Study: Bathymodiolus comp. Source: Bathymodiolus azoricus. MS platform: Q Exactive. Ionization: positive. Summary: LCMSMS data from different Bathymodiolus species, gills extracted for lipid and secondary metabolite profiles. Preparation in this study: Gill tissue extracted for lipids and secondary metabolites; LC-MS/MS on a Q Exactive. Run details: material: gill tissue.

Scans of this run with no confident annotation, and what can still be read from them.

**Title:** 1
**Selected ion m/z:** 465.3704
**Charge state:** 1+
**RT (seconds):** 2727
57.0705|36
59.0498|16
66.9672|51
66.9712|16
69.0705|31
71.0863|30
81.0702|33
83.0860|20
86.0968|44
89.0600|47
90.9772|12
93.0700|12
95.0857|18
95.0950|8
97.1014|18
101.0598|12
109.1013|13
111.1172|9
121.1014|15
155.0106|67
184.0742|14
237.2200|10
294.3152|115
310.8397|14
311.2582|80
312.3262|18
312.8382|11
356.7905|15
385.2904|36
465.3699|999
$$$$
Fragments with one fitting formula: 95.0857 C7H11+, 89.0600 C4H9O2+, 86.0968 C5H12N+, 83.0860 C6H11+, 81.0702 C6H9+, 71.0863 C5H11+, 69.0705 C5H9+, 57.0705 C4H9+.

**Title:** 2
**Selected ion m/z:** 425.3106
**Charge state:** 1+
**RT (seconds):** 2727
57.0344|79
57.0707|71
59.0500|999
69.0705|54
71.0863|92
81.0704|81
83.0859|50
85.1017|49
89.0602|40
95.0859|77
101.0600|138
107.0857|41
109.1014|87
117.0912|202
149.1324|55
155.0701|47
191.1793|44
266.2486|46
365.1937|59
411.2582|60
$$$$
Fragment formulas: 117.0912 C6H13O2+, 101.0600 C5H9O2+, 59.0500 C3H7O+. Likely PPG (7), CC(O)COC(C)COC(C)COC(C)COC(C)COC(C)COC(C)CO or a close isomer (C21H44O8, [M+H]+).
Possible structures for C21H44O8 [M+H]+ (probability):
  PPG (7), CC(O)COC(C)COC(C)COC(C)COC(C)COC(C)COC(C)CO (25%)
  CC(O)COCC(C)OCC(C)OCC(C)OCC(C)OCC(C)OCC(C)O (6%)
  none of these (69%)

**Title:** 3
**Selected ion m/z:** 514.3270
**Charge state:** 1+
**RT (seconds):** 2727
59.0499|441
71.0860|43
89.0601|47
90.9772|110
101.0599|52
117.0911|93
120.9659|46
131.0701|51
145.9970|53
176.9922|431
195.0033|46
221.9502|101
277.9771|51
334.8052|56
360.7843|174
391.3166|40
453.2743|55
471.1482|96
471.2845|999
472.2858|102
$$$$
Main product ions: 471.2845 C23H45NaO6P+, 453.2743 C23H43NaO5P+, 176.9922 C3H7NaO5P+, 117.0911 C6H13O2+, 101.0599 C5H9O2+, 59.0499 C3H7O+. Tentatively the lipid LPE O-20:2 (C25H50NO6P, [M+Na]+).

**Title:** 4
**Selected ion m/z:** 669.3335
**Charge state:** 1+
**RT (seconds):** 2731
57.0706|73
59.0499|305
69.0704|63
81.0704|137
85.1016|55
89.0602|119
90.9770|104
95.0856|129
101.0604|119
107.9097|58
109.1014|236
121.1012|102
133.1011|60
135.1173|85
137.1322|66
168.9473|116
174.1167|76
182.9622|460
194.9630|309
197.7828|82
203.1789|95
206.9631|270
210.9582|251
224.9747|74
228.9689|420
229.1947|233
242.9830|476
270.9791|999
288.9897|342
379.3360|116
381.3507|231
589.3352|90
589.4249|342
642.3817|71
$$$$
Fragments with one fitting formula: 135.1173 C10H15+, 121.1012 C9H13+, 109.1014 C8H13+, 101.0604 C5H9O2+, 95.0856 C7H11+, 89.0602 C4H9O2+, 81.0704 C6H9+, 59.0499 C3H7O+.

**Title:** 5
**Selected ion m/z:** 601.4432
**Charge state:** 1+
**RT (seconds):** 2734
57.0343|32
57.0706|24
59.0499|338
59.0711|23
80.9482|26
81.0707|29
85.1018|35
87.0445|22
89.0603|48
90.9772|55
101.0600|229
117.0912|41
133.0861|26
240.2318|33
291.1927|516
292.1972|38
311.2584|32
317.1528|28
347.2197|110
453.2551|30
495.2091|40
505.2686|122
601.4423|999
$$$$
Main product ions: 347.2197 C19H32NaO4+, 291.1927 C16H28NaO3+, 101.0600 C5H9O2+, 59.0499 C3H7O+. Best ion formula, uncertain: C35H62NaO6+.

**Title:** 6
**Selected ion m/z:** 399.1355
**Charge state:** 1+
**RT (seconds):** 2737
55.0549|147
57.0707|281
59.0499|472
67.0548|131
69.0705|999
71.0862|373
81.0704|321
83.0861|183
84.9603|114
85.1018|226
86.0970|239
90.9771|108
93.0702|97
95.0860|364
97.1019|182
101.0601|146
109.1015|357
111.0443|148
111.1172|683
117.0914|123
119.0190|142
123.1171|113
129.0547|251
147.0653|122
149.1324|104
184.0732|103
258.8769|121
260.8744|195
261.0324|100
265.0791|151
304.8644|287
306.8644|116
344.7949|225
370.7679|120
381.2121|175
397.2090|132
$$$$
Fragments with one fitting formula: 111.1172 C8H15+, 109.1015 C8H13+, 95.0860 C7H11+, 81.0704 C6H9+, 71.0862 C5H11+, 69.0705 C5H9+, 59.0499 C3H7O+, 57.0707 C4H9+. Candidate ion formulas, none certain: C12H23N4O11+, score 0.15.

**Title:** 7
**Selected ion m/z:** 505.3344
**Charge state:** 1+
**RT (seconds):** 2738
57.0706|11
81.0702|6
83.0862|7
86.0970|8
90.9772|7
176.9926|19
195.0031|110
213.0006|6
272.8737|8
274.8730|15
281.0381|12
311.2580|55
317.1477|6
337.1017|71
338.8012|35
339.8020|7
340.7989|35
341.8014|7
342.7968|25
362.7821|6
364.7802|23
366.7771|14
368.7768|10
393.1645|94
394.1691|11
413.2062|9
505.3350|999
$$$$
Best ion formula, uncertain: C24H50NaO9+. This ion alone may not settle the call.

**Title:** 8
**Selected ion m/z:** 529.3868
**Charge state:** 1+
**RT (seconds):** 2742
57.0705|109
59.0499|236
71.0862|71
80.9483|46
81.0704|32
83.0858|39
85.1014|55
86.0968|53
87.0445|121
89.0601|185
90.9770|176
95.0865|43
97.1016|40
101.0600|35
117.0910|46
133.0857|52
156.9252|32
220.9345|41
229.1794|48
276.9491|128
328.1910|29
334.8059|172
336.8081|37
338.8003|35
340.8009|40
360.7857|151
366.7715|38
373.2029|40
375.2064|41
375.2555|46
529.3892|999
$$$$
Fragments with one fitting formula: 117.0910 C6H13O2+, 89.0601 C4H9O2+, 87.0445 C4H7O2+, 86.0968 C5H12N+, 85.1014 C6H13+, 71.0862 C5H11+, 59.0499 C3H7O+, 57.0705 C4H9+.

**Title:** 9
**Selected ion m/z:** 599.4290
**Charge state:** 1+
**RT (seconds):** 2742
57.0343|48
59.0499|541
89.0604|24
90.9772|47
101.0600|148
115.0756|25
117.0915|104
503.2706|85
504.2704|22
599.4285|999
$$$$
Peaks explained: 101.0600 C5H9O2+, 59.0499 C3H7O+. Likely Daucosterol, CCC(CCC(C)C1CCC2C3CC=C4CC(OC5OC(CO)C(O)C(O)C5O)CCC4(C)C3CCC12C)C(C)C or a close isomer (C35H60O6, [M+Na]+).
Possible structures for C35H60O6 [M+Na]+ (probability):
  Daucosterol, CCC(CCC(C)C1CCC2C3CC=C4CC(OC5OC(CO)C(O)C(O)C5O)CCC4(C)C3CCC12C)C(C)C (71%)
  none of these (29%)

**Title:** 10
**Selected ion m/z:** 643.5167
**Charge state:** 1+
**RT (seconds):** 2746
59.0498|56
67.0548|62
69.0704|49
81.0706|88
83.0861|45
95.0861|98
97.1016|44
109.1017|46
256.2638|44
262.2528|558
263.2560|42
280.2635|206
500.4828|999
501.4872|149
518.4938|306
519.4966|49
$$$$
[M+H]+ of C36H71N2O5P; a weak lead is CCCCCCCCCC=CCCC=CC(O)C(COP(=O)(O)CCN)NC(=O)CCCCCCCCCCCCCCC or something close to it. Likely class: Sphingolipids.
Possible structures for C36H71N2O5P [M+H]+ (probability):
  CCCCCCCCCC=CCCC=CC(O)C(COP(=O)(O)CCN)NC(=O)CCCCCCCCCCCCCCC (38%)
  none of these (62%)

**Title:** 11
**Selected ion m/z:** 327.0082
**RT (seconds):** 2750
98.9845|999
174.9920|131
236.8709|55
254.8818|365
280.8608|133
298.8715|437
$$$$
Best ion formula, uncertain: C9H19Cl3O4P+.
Possible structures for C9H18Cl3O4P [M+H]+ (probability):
  Tris(1-chloro-2-propyl)phosphate, CC(CCl)OP(=O)(OC(C)CCl)OC(C)CCl (22%)
  none of these (78%)

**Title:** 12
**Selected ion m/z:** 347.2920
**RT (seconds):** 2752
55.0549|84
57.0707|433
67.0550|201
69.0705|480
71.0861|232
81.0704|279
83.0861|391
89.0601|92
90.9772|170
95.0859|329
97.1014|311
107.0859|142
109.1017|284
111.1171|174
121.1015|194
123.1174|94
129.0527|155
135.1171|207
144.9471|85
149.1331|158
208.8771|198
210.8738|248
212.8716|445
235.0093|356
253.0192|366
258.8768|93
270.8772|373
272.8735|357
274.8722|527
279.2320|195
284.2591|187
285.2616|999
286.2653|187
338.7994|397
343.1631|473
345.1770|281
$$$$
Fragments with one fitting formula: 109.1017 C8H13+, 97.1014 C7H13+, 95.0859 C7H11+, 83.0861 C6H11+, 81.0704 C6H9+, 71.0861 C5H11+, 69.0705 C5H9+, 57.0707 C4H9+.

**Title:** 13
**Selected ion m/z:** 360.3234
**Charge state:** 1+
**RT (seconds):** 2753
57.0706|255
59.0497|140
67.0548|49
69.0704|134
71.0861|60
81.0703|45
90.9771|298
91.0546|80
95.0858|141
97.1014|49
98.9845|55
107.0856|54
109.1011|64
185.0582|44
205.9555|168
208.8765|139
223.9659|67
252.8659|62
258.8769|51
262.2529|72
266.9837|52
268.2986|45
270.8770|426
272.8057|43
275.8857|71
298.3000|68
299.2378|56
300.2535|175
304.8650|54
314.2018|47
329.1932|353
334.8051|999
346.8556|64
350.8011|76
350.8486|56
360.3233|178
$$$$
Composition C22H43NNaO+; not identified further. This ion alone may not settle the call.

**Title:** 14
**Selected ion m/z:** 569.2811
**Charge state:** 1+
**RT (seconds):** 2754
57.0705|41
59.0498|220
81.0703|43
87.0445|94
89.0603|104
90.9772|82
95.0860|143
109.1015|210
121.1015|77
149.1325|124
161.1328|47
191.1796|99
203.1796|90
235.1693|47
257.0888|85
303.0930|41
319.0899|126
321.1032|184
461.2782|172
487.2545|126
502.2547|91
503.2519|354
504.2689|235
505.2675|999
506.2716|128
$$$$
Neutral losses: CH2O2 + H2O to 505.2675. Fragments with one fitting formula: 149.1325 C11H17+, 121.1015 C9H13+, 109.1015 C8H13+, 95.0860 C7H11+, 89.0603 C4H9O2+, 87.0445 C4H7O2+, 59.0498 C3H7O+. Candidate ion formulas, none certain: C26H41N4O10+, score 0.10.

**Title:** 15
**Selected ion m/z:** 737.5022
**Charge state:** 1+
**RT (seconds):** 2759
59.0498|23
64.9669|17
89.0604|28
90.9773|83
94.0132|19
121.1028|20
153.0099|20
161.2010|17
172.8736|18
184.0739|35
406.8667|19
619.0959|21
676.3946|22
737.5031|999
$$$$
Fragments with one fitting formula: 89.0604 C4H9O2+, 59.0498 C3H7O+.
